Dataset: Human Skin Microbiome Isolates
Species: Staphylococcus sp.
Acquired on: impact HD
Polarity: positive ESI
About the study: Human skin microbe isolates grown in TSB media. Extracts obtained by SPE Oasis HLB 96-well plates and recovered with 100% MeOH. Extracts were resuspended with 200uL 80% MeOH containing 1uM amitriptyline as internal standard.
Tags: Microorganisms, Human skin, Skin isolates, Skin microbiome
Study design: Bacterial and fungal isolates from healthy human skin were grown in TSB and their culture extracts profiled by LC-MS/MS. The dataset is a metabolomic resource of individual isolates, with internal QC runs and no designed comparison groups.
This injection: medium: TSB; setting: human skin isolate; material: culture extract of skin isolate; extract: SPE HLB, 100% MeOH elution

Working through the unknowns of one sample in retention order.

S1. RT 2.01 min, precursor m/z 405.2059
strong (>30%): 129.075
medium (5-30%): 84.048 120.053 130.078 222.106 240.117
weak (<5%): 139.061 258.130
Likely magnesium adduct ion: MgC14H34N2O8Na+.

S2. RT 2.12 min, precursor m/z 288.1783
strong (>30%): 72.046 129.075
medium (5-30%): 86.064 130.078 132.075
Likely magnesium adduct ion: MgC13H28O5+.

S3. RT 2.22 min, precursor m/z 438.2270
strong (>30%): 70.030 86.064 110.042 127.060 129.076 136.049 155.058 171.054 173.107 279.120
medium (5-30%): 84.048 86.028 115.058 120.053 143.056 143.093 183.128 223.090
Low-mass fragments fit 173.107 C11H13N2+, 143.093 C5H11N4O+. Formula: undetermined. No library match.

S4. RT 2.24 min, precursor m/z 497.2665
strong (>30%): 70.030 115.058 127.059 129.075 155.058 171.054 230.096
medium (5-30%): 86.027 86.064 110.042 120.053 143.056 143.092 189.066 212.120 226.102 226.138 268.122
Low-mass fragments fit 143.092 C5H11N4O+. Formula: undetermined. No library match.

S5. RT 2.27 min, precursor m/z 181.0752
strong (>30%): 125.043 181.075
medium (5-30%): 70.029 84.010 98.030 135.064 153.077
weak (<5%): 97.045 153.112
Formula: undetermined. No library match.

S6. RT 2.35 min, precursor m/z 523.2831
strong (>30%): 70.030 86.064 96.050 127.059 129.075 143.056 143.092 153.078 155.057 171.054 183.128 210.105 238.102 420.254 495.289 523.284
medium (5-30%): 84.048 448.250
Neutral losses: C2H5NO2 to 448.250. Low-mass fragments fit 143.092 C5H11N4O+. Formula: undetermined. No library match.

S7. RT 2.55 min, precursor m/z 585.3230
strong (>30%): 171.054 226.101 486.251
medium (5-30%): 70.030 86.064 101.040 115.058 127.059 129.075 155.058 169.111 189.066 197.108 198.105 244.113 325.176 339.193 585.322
Formula: undetermined. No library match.

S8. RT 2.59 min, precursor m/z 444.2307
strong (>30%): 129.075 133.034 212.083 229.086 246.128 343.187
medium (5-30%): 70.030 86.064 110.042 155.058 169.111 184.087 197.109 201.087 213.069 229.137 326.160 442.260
Formula: undetermined. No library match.

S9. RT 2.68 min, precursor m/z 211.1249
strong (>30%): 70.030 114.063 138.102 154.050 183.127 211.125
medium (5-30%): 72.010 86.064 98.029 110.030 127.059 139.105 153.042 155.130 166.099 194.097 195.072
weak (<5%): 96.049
Neutral losses: NH3 to 194.097. Formula: undetermined. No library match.

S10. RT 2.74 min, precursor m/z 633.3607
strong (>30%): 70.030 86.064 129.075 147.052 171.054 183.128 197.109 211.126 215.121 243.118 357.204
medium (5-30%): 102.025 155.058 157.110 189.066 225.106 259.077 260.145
Formula: undetermined. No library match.

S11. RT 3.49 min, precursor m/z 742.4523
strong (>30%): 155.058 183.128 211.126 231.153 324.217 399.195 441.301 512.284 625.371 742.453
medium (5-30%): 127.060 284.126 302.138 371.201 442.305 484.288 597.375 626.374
Ion formula probably C38H60N7O8+. The call may need more than this one scan.
Structure candidates for C38H59N7O8 [M+H]+, most likely first: 11% CCC(C)C(NC(=O)C(NC(=O)C1CCCN1C(=O)C(Cc1ccccc1)NC(=O)C1CCCN1C(=O)CN)C(C)CC)C(=O)NC(C(=O)O)C(C)C; 6% CCC(C)C(NC(=O)C1CCCN1C(=O)C(Cc1ccccc1)NC(=O)C1CCCN1C(=O)CN)C(=O)NC(CC(C)C)C(=O)NC(C(=O)O)C(C)C; 83% other
Peak assignments: 155.058 = C7H9NO3+•; 284.126 = C13H14N7O+; 302.138 = C15H18N4O3+•; 371.201 = C26H27O2+; 399.195 = C27H27O3+; 484.288 = C21H38N7O6+; 512.284 = C22H38N7O7+; 597.375 = C32H49N6O5+; 625.371 = C33H49N6O6+; 742.453 = C38H60N7O8+ (precursor)

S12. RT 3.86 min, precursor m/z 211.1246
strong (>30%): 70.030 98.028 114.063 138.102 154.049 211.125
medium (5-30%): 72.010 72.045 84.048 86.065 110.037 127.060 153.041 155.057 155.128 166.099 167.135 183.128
Formula: undetermined. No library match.

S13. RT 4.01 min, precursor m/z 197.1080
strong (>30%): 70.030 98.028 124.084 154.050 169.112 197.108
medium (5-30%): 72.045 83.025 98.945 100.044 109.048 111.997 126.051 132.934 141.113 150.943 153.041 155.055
Neutral losses: CO to 169.112. Formula: undetermined. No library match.

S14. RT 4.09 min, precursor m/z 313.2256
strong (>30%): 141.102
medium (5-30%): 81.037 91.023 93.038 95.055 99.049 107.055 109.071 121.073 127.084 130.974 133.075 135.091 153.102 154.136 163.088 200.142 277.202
Low-mass fragments fit 153.102 C8H13N2O+, 141.102 C7H13N2O+. Formula: undetermined. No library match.

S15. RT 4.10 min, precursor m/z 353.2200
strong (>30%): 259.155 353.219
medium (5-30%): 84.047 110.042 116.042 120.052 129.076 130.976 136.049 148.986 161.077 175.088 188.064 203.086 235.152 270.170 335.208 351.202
Neutral losses: H2O to 335.208. Formula: undetermined. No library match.

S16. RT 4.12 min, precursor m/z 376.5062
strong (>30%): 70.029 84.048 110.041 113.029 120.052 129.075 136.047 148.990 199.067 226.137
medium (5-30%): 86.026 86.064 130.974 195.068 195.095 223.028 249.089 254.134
Reads as inorganic or metal-containing ion. This scan alone may not settle the call.

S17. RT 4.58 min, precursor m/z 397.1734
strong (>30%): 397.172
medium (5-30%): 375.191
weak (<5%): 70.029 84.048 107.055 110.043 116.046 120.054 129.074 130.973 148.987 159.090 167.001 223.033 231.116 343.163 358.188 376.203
Ion formula probably C20H26N2NaO5+. This scan alone may not settle the call.

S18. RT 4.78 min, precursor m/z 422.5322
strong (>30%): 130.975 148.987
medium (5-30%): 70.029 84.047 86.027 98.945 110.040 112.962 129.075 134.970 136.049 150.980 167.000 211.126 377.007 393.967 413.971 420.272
Reads as inorganic or metal-containing ion.

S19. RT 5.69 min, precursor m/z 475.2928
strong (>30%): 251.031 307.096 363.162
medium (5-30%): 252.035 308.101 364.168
Ion formula probably C26H35N8O+. This ion alone may not settle the call. Much of the strong signal is not assigned to this ion.

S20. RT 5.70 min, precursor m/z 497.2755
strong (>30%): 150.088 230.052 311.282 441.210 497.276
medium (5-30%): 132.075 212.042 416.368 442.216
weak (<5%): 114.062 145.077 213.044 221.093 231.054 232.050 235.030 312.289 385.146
Ion formula probably C26H34N8NaO+. This scan alone may not settle the call.

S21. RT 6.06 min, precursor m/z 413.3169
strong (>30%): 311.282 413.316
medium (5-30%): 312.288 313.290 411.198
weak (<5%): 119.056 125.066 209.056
Formula candidates: C26H41N2O2+ 0.35. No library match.

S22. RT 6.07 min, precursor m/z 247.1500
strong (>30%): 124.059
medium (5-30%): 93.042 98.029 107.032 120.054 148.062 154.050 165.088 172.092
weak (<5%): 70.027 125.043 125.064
Formula: undetermined. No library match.

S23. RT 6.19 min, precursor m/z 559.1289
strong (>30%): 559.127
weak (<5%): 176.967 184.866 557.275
Ion formula probably C26H25ClN6NaO3S+. This scan alone may not settle the call.

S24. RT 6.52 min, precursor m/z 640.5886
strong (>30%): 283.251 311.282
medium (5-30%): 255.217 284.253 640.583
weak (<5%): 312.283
Ion formula probably C39H78NO5+.

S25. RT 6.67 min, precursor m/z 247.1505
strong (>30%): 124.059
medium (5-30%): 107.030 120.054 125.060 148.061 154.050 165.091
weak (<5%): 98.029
Formula: undetermined. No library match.
